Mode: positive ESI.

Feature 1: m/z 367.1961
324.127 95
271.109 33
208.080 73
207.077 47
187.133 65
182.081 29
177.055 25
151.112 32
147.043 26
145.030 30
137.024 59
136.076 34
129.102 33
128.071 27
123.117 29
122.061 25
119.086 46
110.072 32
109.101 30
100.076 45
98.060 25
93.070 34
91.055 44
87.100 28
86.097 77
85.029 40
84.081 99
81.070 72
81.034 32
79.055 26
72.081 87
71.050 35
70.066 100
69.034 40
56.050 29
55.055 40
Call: Losses from the precursor: C6H12O6 to 187.133. By mass alone: 119.086 C9H11+, 100.076 C5H10NO+, 81.070 C6H9+. No confident formula. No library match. Energy setting: 27.5.

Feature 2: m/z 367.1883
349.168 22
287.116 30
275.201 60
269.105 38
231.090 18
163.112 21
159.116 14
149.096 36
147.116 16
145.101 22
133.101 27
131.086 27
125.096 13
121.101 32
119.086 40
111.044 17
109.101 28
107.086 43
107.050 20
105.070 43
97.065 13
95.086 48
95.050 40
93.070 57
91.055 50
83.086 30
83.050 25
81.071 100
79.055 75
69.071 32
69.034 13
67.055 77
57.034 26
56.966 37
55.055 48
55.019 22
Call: By mass alone: 95.086 C7H11+, 93.070 C7H9+, 91.055 C7H7+. Possible markers: 91.055 (benzyl or tropylium). No confident formula. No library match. Energy setting: 27.5.

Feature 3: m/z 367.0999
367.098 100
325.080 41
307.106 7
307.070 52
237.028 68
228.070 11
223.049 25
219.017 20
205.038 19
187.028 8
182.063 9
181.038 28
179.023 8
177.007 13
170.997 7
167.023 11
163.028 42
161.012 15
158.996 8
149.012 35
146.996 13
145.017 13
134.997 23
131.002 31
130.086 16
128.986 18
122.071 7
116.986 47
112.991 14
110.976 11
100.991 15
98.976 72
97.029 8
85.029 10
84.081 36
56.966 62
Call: Probably not a sample metabolite as such: calcium adduct ion, CaC9H24N2O9Na+. Energy setting: 27.5.

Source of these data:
Study organism: Albizia julibrissin
MS platform: Q Exactive
Data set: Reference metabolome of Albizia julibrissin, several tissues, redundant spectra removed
